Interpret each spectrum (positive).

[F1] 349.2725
107.0875[9.5]|109.0658[14.1] = C7H9O+|119.0852[13.3] = C9H11+|123.0802[77.1] = C8H11O+|123.1178[16.4] = C9H15+|138.1010[10.7]|149.1004[9.4]|179.1432[100.0] = C12H19O+|180.1323[7.9]|181.1494[7.5]|193.1032[8.9]|293.2109[66.0] = C18H29O3+ (C4H8 lost)|294.2146[13.3]|349.2718[46.5] = C22H37O3+ precursor
What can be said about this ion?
Likely formula C22H36O3 ([M+H]+, ion C22H37O3+). A better scan would help confirm this. (p = 0.75). RT = 400 s.
Chance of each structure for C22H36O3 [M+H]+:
- CCCC=Cc1oc(CCCCCCCCCCC(=O)O)c(C)c1C (0.30)
- something else (0.70)

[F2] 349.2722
119.0847[14.8] = C9H11+|123.0805[100.0] = C8H11O+|124.0851[9.9]|133.1008[8.5] = C10H13+|135.0818[10.9]|137.0947[9.1]|151.1108[11.2]|159.1148[12.2]|179.1436[26.8] = C12H19O+|185.1265[8.5]|275.2020[14.6]|293.2080[72.6]|294.2102[9.8]|349.2722[41.4] = C22H37O3+ precursor
Annotation?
Likely formula C22H36O3 ([M+H]+, ion C22H37O3+). A better scan would help confirm this. (p = 0.74). RT = 448 s.
Chance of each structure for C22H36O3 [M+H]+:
- CCCC=Cc1oc(CCCCCCCCCCC(=O)O)c(C)c1C (0.30)
- something else (0.70)

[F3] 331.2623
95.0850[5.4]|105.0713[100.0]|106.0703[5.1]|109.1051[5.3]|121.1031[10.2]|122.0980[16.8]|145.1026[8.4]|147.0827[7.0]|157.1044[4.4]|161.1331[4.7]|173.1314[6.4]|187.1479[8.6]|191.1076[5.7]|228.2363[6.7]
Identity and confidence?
Tentative composition C22H35O2+. A better scan would help confirm this. RT = 455 s

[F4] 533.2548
471.2544[3.7]|486.2038[2.8]|487.2657[2.4]|489.2268[2.2]|489.2618[2.8]|500.2228[11.4] = C32H28N4O2+•|501.2256[4.7]|505.2548[9.0]|506.2573[3.6]|515.2432[100.0] = C33H31N4O2+ (H2O lost)|516.2459[38.1]|517.2509[8.3]|518.2323[4.8]|533.2540[74.1] = C33H33N4O3+ precursor
What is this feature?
Tentative composition C33H33N4O3+. (p = 0.60). RT = 458 s

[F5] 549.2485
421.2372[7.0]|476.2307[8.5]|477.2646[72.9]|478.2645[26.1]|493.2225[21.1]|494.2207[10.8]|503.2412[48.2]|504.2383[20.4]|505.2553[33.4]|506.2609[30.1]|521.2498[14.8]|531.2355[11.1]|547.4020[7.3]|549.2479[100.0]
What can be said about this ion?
Tentative composition C32H37O8+. RT = 465 s

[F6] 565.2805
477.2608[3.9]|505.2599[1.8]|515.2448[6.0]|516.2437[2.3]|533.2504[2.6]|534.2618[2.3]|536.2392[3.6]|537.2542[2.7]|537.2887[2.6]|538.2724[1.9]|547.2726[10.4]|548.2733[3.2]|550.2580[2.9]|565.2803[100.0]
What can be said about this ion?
Tentative composition C34H37N4O4+. RT = 476 s

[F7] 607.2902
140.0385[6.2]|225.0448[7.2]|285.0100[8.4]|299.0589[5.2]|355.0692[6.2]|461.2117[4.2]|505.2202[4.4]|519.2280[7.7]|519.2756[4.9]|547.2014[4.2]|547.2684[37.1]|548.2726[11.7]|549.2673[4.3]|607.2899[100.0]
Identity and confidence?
Tentative composition C36H39N4O5+. A better scan would help confirm this. RT = 492 s

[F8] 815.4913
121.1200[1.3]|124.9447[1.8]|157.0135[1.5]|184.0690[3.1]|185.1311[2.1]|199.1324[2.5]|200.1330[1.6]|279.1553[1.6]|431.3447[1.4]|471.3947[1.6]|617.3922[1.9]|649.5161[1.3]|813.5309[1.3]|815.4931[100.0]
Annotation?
Tentative composition C44H72NaO12+. A better scan would help confirm this. RT = 523 s

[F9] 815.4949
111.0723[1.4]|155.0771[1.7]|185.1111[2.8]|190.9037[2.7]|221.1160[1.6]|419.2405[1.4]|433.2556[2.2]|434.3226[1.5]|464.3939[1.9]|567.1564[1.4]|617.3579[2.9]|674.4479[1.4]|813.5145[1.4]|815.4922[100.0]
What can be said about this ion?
Tentative composition C44H72NaO12+. A better scan would help confirm this. RT = 524 s

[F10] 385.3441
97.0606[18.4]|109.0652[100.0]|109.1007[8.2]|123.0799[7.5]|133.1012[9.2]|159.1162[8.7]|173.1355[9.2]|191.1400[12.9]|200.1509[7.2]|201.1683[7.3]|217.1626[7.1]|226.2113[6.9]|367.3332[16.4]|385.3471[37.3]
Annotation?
Formula candidates: C22H45N2O3+ 0.50. The first would be C22H44N2O3 as [M+H]+. If C22H45N2O3+: main product ions: 367.3332 C22H43N2O2+, 191.1400 C8H19N2O3+, 159.1162 C12H15+, 133.1012 C10H13+, 123.0799 C8H11O+, 109.1007 C8H13+, 109.0652 C7H9O+. Precursor loses H2O to 367.3332. RT = 560 s

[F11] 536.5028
121.0992[2.1]|219.8752[2.2]|250.2514[12.3]|256.2566[2.4]|262.2523[100.0] = C18H32N+|263.2560[15.8]|264.2658[2.8]|280.2583[18.1]|282.2759[13.5]|299.3049[2.2]|309.1013[2.5]|336.7956[2.3]|381.8030[3.2]|500.4736[2.0]
What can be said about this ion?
A weak lead: Cer 34:2;O2, C34H65NO3, [M+H]+. A better scan would help confirm this. (p = 0.56). RT = 564 s

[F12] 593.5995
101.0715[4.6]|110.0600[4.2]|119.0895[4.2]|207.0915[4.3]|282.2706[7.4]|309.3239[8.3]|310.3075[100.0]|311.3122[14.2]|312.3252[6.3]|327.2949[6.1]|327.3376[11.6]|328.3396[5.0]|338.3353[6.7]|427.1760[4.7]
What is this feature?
Tentative composition C38H77N2O2+. A better scan would help confirm this. RT = 573 s

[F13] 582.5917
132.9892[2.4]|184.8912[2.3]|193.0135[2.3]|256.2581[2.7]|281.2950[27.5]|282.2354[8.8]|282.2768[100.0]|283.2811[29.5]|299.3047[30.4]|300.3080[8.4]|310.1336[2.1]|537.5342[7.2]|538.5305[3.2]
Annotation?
Tentative composition C36H76N3O2+. A better scan would help confirm this. RT = 625 s

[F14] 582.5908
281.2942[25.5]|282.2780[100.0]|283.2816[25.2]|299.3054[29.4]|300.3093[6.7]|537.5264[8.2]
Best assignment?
Tentative composition C36H76N3O2+. RT = 626 s

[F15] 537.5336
281.2946[17.5] = C18H37N2+|282.2784[100.0] = C18H36NO+|283.2809[25.7]|299.3038[14.5]|300.3086[2.8]
Identity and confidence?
[M+H]+ of C34H68N2O2; a weak lead is N-[2-(hexadecanoylamino)ethyl]hexadecanamide, CCCCCCCCCCCCCCCC(=O)NCCNC(=O)CCCCCCCCCCCCCCC or something close to it. Likely class: Fatty Acyls. (p = 0.68). RT = 627 s.
Chance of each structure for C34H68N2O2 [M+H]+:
- N-[2-(hexadecanoylamino)ethyl]hexadecanamide, CCCCCCCCCCCCCCCC(=O)NCCNC(=O)CCCCCCCCCCCCCCC (0.68)
- something else (0.32)

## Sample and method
Species named by the depositors: Coral
MS platform: Q Exactive
Title: Coral Organelles
Repository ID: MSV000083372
